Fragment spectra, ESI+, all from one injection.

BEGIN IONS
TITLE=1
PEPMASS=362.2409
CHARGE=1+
362.2410 999 C18H33N3NaO3+ (precursor)
181.0493 11
182.0530 9 C5H9N3NaO3+
162.0673 7 C10H10O2+•
321.1313 7
END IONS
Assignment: C18H33N3NaO3+; most likely C18H33N3O3 as [M+Na]+. No structure assigned. Another ion of the same compound would help confirm this. Observed at 2.8 min.

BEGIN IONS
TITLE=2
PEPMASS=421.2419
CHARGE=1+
421.2412 999 C19H34N4NaO5+ (precursor)
375.2361 534 C18H32N4NaO3+ loss of CH2O2
394.2301 295 C18H33N3NaO5+ loss of HCN
393.2467 261 C18H34N4NaO4+ loss of CO
376.2408 64
266.1837 39 C12H25N3NaO2+
395.2339 38
END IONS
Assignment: C19H34N4NaO5+; most likely C19H34N4O5 as [M+Na]+. No structure assigned. Another ion of the same compound would help confirm this. Observed at 2.9 min.

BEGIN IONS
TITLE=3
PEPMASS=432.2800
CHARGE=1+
89.0596 999 C4H9O2+ from *CCOCCO
133.0858 684 C6H13O3+ from *CCOCCOCCO
415.2533 241 C18H39O10+ loss of NH3
177.1120 197 C8H17O4+ from *CCOCCOCCOCCO
87.0440 52 C4H7O2+
221.1380 37
416.2573 31
END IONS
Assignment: Likely Nonaethylene glycol, OCCOCCOCCOCCOCCOCCOCCOCCOCCO (C18H38O10, [M+NH4]+). Observed at 2.9 min.
Possible structures for C18H38O10 [M+NH4]+ (probability): Nonaethylene glycol, OCCOCCOCCOCCOCCOCCOCCOCCOCCO (88%) | other (12%)

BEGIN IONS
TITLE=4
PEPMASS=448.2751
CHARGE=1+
87.0440 999 C4H7O2+
89.0596 229 C4H9O2+
131.0702 157 C6H11O3+
133.0858 139 C6H13O3+
113.0596 133 C6H9O2+
395.2269 84 C18H35O9+ loss of 2 H2O + NH3
219.1222 69 C10H19O5+
175.0964 60 C8H15O4+
177.1121 49 C8H17O4+
95.0491 42 C6H7O+
END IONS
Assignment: Tentative composition C18H42NO11+. Observed at 2.7 min.

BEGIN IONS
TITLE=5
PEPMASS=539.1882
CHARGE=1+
539.1872 999 C27H32NaO10+ (precursor)
175.0364 218 C8H8NaO3+
479.2456 201
181.0495 73 C9H9O4+
491.1677 14 C26H28NaO8+ loss of CH4O2
480.2491 14
294.0850 7
421.2420 7
END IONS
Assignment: C27H32NaO10+; most likely C27H32O10 as [M+Na]+. No structure assigned. Observed at 2.9 min.
Possible structures for C27H32O10 [M+Na]+ (probability): COc1cc(C(O)C(CO)Oc2ccc(C(O)C(CO)c3ccc(O)c(OC)c3)cc2OC)ccc1O (24%) | other (76%)

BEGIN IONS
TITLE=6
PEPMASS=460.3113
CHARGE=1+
89.0596 999 C4H9O2+
133.0858 859 C6H13O3+
415.2533 542 C18H39O10+ loss of C2H7N
177.1119 332 C8H17O4+
460.3114 255 C20H46NO10+ (precursor)
221.1381 76 C10H21O5+
416.2567 68
87.0440 55 C4H7O2+
371.2273 44 C16H35O9+ loss of C4H11NO
103.0389 42 C4H7O3+
END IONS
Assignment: [M+NH4]+ of C20H42O10; best candidate, uncertain: PEG-10EO, CCOCCOCCOCCOCCOCCOCCOCCOCCOCCO. Observed at 2.9 min.
Possible structures for C20H42O10 [M+NH4]+ (probability): PEG-10EO, CCOCCOCCOCCOCCOCCOCCOCCOCCOCCO (55%) | other (45%)

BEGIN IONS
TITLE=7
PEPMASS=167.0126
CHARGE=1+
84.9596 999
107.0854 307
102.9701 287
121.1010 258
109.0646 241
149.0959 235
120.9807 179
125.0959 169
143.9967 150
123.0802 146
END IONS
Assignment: Reads as inorganic or metal-containing ion. A better scan would help confirm this. Observed at 2.8 min.

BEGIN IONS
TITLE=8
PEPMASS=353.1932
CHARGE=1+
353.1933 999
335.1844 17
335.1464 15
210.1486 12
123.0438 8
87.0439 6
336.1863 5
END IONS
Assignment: Tentative composition C17H30NaO6+. A better scan would help confirm this. Observed at 2.8 min.

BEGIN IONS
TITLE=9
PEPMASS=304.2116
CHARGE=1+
215.1277 999 C11H19O4+ loss of C4H11NO
113.0596 472 C6H9O2+
304.2117 440 C15H30NO5+ (precursor)
216.1311 71
139.0389 67 C7H7O3+
137.0597 58 C8H9O2+
125.0961 43 C8H13O+
97.1011 32
END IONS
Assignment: Tentative composition C15H30NO5+. A better scan would help confirm this. Observed at 2.9 min.

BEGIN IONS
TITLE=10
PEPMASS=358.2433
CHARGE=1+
103.0753 999 C5H11O2+ from *CCOCCOC
89.0596 837 C4H9O2+
59.0494 761 C3H7O+
133.0858 547 C6H13O3+
341.2166 493 C15H33O8+ loss of NH3
147.1015 399 C7H15O3+ from *CCOCCOCCOC
177.1121 162 C8H17O4+
114.0913 134
100.0757 105
342.2202 49
END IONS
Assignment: Likely COCCOCCOCCOCCOCCOCCOCCO (C15H32O8, [M+NH4]+). Observed at 2.9 min.
Possible structures for C15H32O8 [M+NH4]+ (probability): COCCOCCOCCOCCOCCOCCOCCO (74%) | other (26%)

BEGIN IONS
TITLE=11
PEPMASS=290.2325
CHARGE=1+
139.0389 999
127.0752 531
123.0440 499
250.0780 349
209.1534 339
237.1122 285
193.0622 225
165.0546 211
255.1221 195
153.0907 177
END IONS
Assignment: Tentative composition C15H32NO4+. Observed at 2.9 min.

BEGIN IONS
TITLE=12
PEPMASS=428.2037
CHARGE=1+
184.0732 999 C5H15NO4P+
265.1432 186 C15H21O4+
86.0963 67 C5H12N+
428.1998 62 C17H35NO9P+ (precursor)
193.0858 51 C11H13O3+
266.1468 49
111.0440 33
185.0768 33
END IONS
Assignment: Tentatively the lipid LPC 9:1;O2 (C17H34NO9P, [M+H]+). Observed at 2.8 min.

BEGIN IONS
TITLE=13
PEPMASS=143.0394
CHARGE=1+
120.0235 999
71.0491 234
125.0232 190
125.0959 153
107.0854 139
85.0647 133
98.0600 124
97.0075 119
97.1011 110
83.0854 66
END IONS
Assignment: By mass alone: 98.0600 C5H8NO+, 71.0491 C4H7O+. Observed at 2.7 min.

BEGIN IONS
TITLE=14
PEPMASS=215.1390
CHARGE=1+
154.1225 999 C9H16NO+ loss of CH3NO2
172.1331 527 C9H18NO2+ loss of HNCO
95.0855 256 C7H11+
173.0596 249
137.0961 228 C9H13O+ loss of CH6N2O2
109.1012 226 C8H13+
145.0648 94
56.0498 85 C3H6N+
69.0699 79 C5H9+
155.1065 74 C9H15O2+ loss of CH4N2O
END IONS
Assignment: [M+H]+ of C10H18N2O3; a weak lead is Dethiobiotin, CC1NC(=O)NC1CCCCCC(=O)O or something close to it. Observed at 2.8 min.
Possible structures for C10H18N2O3 [M+H]+ (probability): Dethiobiotin, CC1NC(=O)NC1CCCCCC(=O)O (48%) | 2-[1-[(carbamoylamino)methyl]cyclohexyl]acetic acid, NC(=O)NCC1(CC(=O)O)CCCCC1 (11%) | other (41%)

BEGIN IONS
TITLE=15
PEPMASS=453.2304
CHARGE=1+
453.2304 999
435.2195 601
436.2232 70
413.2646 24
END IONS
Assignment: Losses from the precursor: H2O to 435.2195. Formula candidates: C18H38NaO11+ (58% of fragment height). Observed at 2.8 min.

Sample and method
Source given for the study: built environment
Instrument: Q Exactive
Extract: 50% ethanol
Method: C18 positive ESI Q Exactive Plus
Setting: research building
Surface location: floor_lab
Material: cloth surface swab
Dataset: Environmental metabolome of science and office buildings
Tags: built environment
